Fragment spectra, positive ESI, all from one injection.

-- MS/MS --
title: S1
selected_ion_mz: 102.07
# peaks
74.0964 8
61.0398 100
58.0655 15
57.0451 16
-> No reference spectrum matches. Formula: undetermined. Retention 45 s.

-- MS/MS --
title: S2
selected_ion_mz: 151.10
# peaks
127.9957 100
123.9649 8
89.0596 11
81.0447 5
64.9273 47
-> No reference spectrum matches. Formula: undetermined. Retention 54 s.

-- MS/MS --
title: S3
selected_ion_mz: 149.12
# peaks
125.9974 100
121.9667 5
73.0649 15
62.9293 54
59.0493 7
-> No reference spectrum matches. Formula: undetermined. Retention 84 s.

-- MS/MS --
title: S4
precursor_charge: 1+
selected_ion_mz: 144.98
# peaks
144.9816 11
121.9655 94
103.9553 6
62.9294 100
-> Reads as inorganic or metal-containing ion. Retention 108 s.

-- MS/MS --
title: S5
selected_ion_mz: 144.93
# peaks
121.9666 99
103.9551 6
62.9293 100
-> Reads as inorganic or metal-containing ion. Retention 123 s.

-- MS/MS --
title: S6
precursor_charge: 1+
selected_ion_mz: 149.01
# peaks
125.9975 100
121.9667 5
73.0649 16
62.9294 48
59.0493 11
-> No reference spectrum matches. Formula: undetermined. Retention 162 s.

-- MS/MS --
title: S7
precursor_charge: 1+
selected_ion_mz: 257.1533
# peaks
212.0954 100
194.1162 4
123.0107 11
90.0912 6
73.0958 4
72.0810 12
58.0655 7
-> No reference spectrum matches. Formula: undetermined. Fragments with one fitting formula: 90.0912 C4H12NO+, 72.0810 C4H10N+, 58.0655 C3H8N+. Retention 183 s.

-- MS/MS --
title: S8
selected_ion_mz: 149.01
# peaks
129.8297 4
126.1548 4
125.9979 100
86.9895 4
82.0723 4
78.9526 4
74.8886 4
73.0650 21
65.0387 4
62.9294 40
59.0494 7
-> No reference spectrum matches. Formula: undetermined. Retention 209 s.

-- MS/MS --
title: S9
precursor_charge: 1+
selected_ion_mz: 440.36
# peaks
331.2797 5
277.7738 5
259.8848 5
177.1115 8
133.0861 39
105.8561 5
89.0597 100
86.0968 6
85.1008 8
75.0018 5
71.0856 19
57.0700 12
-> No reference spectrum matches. Formula: undetermined. Fragments with one fitting formula: 133.0861 C6H13O3+, 89.0597 C4H9O2+, 86.0968 C5H12N+, 85.1008 C6H13+, 71.0856 C5H11+, 57.0700 C4H9+. Commonly read as 133.0861 (polyethylene glycol unit), 89.0597 (polyethylene glycol unit), though other structures fit. Retention 219 s.

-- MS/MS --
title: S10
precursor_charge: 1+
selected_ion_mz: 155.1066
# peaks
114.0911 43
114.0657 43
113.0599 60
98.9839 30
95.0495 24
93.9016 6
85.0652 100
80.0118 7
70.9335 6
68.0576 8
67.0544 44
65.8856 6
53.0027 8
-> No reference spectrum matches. Formula: undetermined. Fragments with one fitting formula: 114.0911 C6H12NO+, 113.0599 C6H9O2+, 95.0495 C6H7O+, 85.0652 C5H9O+, 67.0544 C5H7+. Retention 219 s.

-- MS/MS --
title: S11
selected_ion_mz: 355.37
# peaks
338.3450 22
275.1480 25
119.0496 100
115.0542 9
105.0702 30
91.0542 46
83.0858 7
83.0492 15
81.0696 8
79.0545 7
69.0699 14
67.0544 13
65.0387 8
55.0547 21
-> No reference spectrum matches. Formula: undetermined. Fragments with one fitting formula: 115.0542 C9H7+, 105.0702 C8H9+, 91.0542 C7H7+, 83.0858 C6H11+, 83.0492 C5H7O+, 81.0696 C6H9+, 79.0545 C6H7+, 69.0699 C5H9+, 67.0544 C5H7+, 65.0387 C5H5+, 55.0547 C4H7+. Commonly read as 91.0542 (benzyl or tropylium), though other structures fit. Retention 219 s.

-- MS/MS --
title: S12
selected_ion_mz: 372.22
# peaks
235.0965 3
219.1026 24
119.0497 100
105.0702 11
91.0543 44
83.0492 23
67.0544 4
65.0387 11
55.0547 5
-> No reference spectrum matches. Formula: undetermined. Fragments with one fitting formula: 105.0702 C8H9+, 91.0543 C7H7+, 83.0492 C5H7O+, 65.0387 C5H5+. Commonly read as 91.0543 (benzyl or tropylium), though other structures fit. Retention 219 s.

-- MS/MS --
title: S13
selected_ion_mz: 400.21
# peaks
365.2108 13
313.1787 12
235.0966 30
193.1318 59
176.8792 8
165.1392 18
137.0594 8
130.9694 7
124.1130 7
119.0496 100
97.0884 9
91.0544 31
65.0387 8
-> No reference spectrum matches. Formula: undetermined. Fragments with one fitting formula: 91.0544 C7H7+, 65.0387 C5H5+. Commonly read as 91.0544 (benzyl or tropylium), though other structures fit. Retention 227 s.

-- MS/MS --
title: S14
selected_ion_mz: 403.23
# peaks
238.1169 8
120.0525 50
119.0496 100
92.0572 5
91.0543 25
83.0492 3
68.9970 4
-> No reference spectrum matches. Formula: undetermined. Fragments with one fitting formula: 91.0543 C7H7+. Commonly read as 91.0543 (benzyl or tropylium), though other structures fit. Retention 230 s.

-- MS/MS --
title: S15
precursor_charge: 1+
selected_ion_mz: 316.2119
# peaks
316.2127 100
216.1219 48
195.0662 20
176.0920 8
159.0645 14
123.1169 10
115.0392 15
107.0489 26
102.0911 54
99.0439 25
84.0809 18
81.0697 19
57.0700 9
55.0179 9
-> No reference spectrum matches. Formula: undetermined. Fragments with one fitting formula: 123.1169 C9H15+, 115.0392 C5H7O3+, 107.0489 C7H7O+, 102.0911 C5H12NO+, 99.0439 C5H7O2+, 84.0809 C5H10N+, 81.0697 C6H9+, 57.0700 C4H9+, 55.0179 C3H3O+. Commonly read as 84.0809 (lysine or pipecolate immonium), though other structures fit. Retention 230 s.

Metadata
Species: Homo sapiens
Instrument: Q Exactive
Study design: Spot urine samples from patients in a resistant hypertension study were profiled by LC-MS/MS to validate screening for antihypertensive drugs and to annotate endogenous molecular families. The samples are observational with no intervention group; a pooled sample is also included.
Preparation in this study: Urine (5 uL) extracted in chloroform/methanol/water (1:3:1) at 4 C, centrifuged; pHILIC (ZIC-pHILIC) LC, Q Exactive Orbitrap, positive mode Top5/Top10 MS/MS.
Clinical group: resistant hypertension patients
Smoking: NonSmoker
Material: urine
Extract: chloroform/methanol/water (1:3:1)
Method: pHILIC, Q Exactive, positive mode MS/MS
Title: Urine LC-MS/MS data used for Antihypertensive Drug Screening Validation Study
